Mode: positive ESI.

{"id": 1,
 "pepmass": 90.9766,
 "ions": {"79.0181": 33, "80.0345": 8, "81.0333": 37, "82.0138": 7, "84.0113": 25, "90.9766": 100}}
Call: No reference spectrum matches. No formula scored well. Retention 0.3 min.

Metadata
Organism or sample type: Homo sapiens
Instrument: Q Exactive
Extract: methanol-water (1:1)
Method: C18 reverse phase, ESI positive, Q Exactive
Material: tooth powder
Clinical group: no disease reported
Study: phase2 1000 teeth
Accession: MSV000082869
